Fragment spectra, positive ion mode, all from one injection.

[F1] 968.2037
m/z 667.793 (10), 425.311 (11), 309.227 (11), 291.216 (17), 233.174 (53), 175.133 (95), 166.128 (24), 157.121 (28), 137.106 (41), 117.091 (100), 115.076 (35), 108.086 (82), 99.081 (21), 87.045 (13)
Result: Fragments with one fitting formula: 115.076 C6H11O2+, 99.081 C6H11O+, 87.045 C4H7O2+. It comes off at 698 s.

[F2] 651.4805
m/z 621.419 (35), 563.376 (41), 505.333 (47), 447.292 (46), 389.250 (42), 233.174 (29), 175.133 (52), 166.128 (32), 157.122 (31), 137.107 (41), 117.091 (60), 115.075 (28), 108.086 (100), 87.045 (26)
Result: Fragments with one fitting formula: 157.122 C9H17O2+, 117.091 C6H13O2+, 87.045 C4H7O2+. It comes off at 700 s.

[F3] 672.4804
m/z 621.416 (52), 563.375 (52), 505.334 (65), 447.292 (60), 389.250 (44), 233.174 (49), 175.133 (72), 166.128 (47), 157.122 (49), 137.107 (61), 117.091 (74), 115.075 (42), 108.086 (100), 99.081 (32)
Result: Fragments with one fitting formula: 157.122 C9H17O2+, 117.091 C6H13O2+. It comes off at 709 s.

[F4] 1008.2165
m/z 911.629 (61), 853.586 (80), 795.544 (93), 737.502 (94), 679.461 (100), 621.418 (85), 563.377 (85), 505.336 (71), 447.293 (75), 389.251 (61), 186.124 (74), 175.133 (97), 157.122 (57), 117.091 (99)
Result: Fragments with one fitting formula: 117.091 C6H13O2+. It comes off at 709 s.

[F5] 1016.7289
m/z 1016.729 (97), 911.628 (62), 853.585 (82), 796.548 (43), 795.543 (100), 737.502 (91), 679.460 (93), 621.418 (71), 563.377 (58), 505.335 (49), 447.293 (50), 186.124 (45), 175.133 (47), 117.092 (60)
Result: Fragments with one fitting formula: 117.092 C6H13O2+. It comes off at 710 s.

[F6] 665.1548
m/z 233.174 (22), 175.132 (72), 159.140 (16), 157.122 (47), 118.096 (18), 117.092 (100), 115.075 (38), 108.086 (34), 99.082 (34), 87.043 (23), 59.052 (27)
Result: Fragments with one fitting formula: 157.122 C9H17O2+, 117.092 C6H13O2+. It comes off at 716 s.

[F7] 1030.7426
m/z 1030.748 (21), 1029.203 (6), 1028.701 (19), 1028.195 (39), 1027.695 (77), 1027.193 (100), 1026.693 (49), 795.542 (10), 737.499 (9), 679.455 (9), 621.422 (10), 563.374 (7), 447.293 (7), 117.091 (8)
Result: Fragments with one fitting formula: 117.091 C6H13O2+. It comes off at 716 s.

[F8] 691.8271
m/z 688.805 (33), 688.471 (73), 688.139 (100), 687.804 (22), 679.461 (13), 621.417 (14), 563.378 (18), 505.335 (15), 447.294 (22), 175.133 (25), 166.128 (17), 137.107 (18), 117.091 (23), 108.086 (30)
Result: Fragments with one fitting formula: 137.107 C8H13N2+. It comes off at 725 s.

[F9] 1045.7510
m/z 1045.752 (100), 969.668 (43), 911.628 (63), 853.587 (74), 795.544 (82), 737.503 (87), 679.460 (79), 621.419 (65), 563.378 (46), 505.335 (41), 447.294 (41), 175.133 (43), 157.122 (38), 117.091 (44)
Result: Fragments with one fitting formula: 117.091 C6H13O2+. It comes off at 727 s.

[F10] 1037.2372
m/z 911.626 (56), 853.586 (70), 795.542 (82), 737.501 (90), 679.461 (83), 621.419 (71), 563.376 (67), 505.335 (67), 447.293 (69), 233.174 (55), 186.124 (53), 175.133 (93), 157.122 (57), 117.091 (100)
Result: Fragments with one fitting formula: 117.091 C6H13O2+. It comes off at 728 s.

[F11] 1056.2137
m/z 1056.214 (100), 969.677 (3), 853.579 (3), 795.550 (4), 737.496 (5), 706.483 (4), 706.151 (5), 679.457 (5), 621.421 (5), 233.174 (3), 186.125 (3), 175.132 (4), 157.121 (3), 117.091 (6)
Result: Fragments with one fitting formula: 117.091 C6H13O2+. It comes off at 734 s.

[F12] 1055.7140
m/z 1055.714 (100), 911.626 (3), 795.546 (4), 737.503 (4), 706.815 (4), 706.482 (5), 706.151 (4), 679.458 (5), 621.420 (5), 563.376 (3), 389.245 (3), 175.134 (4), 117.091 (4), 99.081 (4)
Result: Fragments with one fitting formula: 117.091 C6H13O2+, 99.081 C6H11O+. It comes off at 735 s.

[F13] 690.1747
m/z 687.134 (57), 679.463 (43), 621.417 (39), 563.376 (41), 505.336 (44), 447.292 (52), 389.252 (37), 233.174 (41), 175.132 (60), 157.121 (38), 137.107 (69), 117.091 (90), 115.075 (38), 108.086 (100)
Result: Not annotated. It comes off at 736 s.

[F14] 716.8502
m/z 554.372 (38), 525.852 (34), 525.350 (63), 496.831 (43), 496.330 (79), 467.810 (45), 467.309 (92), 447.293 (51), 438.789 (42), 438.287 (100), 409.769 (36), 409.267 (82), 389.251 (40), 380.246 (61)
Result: Not annotated. It comes off at 744 s.

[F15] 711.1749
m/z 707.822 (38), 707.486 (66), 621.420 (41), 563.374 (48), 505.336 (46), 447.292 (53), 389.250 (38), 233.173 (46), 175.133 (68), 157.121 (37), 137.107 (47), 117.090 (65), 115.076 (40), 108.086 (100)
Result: Fragments with one fitting formula: 137.107 C8H13N2+, 115.076 C6H11O2+. It comes off at 748 s.

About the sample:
Source given for the study: food fermentation metagenome
Instrument: maXis
Preparation in this study: Standard ethanol extraction; C18 reversed-phase UHPLC, Bruker maXis Impact QTOF, positive polarity LC-MS/MS.
Sample metadata: material: Belgian Abbey Yeast; food category: Yeast; extract: ethanol; method: C18 RP-UHPLC, positive polarity, maXis Impact
Project: GFOP - Food - Plate18 fermentedLQ
Keywords: Global FoodOmics, GFOP, food, fermented, liquid, beverage
